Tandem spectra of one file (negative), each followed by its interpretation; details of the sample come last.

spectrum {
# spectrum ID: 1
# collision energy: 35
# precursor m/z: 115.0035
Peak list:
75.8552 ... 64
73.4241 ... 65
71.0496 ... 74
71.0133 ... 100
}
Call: Likely formula C4H4O4 ([M-H]-, ion C4H3O4-). The spectrum may be mixed. Observed at 5.6 min.

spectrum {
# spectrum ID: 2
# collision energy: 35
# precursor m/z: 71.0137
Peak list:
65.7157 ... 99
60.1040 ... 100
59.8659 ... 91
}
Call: The ion is C3H3O2-. Possibly formed in the source. Much of the strong signal is not assigned to this ion. Observed at 5.6 min.

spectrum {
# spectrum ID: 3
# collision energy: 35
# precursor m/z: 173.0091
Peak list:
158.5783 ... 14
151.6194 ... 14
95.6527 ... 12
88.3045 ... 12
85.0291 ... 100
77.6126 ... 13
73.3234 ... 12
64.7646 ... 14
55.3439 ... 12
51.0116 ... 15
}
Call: The ion is C6H5O6-. This scan alone may not settle the call. Much of the strong signal is not assigned to this ion. Observed at 5.7 min.

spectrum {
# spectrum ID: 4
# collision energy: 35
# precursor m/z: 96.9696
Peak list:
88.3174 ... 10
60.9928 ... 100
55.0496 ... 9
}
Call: Ion formula probably CH2ClO3-. This scan alone may not settle the call. Observed at 5.7 min.
Structure candidates, most likely first: Carbonic acid, O=C(O)O as [M+Cl]- (0.20); chloromethanetriol, OC(O)(O)Cl as [M-H]- (0.08); not listed (0.72)
Peaks: 60.9928 CHO3- loss of HCl

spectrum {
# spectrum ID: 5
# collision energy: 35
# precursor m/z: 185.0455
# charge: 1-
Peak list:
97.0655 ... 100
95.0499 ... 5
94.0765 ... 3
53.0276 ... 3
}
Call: Likely formula C8H10O5 ([M-H]-, ion C8H9O5-). Observed at 5.8 min.
Structure candidates for C8H10O5 [M-H]-, most likely first: 4-hydroxycyclohexene-1,2-dicarboxylic acid, O=C(O)C1=C(C(=O)O)CC(O)CC1 (0.09); 4-oxocyclohexane-1,1-dicarboxylic acid, O=C1CCC(C(=O)O)(C(=O)O)CC1 (0.03); not listed (0.88)
Peaks: 97.0655 C6H9O- loss of C2O4; 95.0499 C6H7O- loss of C2H2O4

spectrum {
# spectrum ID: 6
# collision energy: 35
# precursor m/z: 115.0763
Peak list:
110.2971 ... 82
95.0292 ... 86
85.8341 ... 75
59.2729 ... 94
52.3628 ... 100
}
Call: Ion formula probably C6H11O2-. This scan alone may not settle the call. Much of the strong signal is not assigned to this ion. The spectrum may be mixed. Observed at 5.7 min.

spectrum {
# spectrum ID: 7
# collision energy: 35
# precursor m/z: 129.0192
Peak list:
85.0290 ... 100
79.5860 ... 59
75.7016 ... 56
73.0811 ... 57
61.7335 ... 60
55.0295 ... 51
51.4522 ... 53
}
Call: Likely formula C5H6O4 ([M-H]-, ion C5H5O4-). Much of the strong signal is not assigned to this ion. Observed at 5.7 min.

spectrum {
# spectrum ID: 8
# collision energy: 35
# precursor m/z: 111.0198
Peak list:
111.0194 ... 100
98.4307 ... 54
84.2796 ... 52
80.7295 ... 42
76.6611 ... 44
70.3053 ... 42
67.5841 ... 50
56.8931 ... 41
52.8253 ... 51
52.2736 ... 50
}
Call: Ion formula probably C4H3N2O2-. This scan alone may not settle the call. Much of the strong signal is not assigned to this ion. The spectrum may be mixed. Observed at 5.7 min.

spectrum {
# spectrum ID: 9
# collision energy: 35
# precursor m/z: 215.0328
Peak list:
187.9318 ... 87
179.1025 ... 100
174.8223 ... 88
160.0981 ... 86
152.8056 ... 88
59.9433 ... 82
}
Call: Ion formula probably C5H12O7P-. Much of the strong signal is not assigned to this ion. Observed at 5.7 min.

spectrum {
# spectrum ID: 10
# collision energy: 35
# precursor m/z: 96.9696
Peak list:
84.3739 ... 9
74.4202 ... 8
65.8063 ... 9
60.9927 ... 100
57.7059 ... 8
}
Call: Ion formula probably CH2ClO3-. This scan alone may not settle the call. Observed at 5.8 min.
Structure candidates, most likely first: Carbonic acid, O=C(O)O as [M+Cl]- (0.20); chloromethanetriol, OC(O)(O)Cl as [M-H]- (0.09); not listed (0.71)
Peaks: 60.9927 CHO3- loss of HCl

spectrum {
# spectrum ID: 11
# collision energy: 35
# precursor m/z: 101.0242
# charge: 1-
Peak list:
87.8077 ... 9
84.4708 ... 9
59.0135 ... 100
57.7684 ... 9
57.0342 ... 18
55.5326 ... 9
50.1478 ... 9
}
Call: The ion is C4H5O3-. Observed at 5.6 min.
Peaks: 59.0135 C2H3O2- loss of C2H2O; 57.0342 C3H5O- loss of CO2

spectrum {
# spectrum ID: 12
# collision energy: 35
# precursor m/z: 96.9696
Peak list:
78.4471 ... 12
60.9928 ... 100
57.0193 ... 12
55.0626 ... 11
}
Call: Likely formula CH3ClO3 ([M-H]-, ion CH2ClO3-). This scan alone may not settle the call. Observed at 5.6 min.
Structure candidates, most likely first: chloromethanetriol, OC(O)(O)Cl as [M-H]- (0.25); Carbonic acid, O=C(O)O as [M+Cl]- (0.12); not listed (0.63)
Peaks: 60.9928 CHO3- loss of HCl

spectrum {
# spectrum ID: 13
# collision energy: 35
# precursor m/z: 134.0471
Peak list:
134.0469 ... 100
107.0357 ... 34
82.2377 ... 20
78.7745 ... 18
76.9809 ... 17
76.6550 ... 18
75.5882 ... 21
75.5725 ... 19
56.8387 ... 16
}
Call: The ion is C5H4N5-. This scan alone may not settle the call. Observed at 5.6 min.

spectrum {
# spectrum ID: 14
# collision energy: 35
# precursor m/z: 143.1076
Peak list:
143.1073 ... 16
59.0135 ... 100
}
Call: Likely formula C8H16O2 ([M-H]-, ion C8H15O2-). This scan alone may not settle the call. Observed at 5.6 min.
Structure candidates for C8H16O2 [M-H]-, most likely first: Hexyl acetate, CCCCCCOC(C)=O (0.22); not listed (0.78)
Peaks: 143.1073 precursor; 59.0135 C2H3O2- loss of C6H12

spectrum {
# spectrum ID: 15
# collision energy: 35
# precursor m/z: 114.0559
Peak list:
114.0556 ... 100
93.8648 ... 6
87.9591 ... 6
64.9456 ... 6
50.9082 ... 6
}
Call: The ion is C5H8NO2-. This scan alone may not settle the call. Observed at 5.6 min.

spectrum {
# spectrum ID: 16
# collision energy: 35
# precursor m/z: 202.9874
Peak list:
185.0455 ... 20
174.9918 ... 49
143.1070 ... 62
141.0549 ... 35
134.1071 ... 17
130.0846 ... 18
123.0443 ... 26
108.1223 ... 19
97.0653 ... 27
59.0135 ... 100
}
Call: Losses from the precursor: CO to 174.9918. The spectrum may be mixed. Observed at 5.6 min.

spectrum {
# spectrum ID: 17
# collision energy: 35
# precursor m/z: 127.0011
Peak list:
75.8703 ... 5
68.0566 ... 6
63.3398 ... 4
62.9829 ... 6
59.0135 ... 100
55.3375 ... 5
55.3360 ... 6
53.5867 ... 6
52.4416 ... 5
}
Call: Likely formula C3H6O4 ([M+Na-2H]-, ion C3H4NaO4-). This ion alone may not settle the call. Observed at 5.7 min.
Peaks: 59.0135 C2H3O2- loss of CHNaO2

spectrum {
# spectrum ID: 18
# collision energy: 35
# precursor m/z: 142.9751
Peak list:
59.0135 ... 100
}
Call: Ion formula probably C2H4ClO5-. This ion alone may not settle the call. The spectrum may be mixed. Observed at 5.6 min.

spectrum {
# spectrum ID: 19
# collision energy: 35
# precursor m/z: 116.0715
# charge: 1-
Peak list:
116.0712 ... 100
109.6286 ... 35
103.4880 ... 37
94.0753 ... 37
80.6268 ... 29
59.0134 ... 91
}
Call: The ion is C5H10NO2-. This scan alone may not settle the call. Observed at 5.7 min.

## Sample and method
Source: Vibrio cholerae
Instrument: Thermo Fusion Orbitrap
Material: bacterial cells
Method: hilic neg
Strain: N16961 background
Sample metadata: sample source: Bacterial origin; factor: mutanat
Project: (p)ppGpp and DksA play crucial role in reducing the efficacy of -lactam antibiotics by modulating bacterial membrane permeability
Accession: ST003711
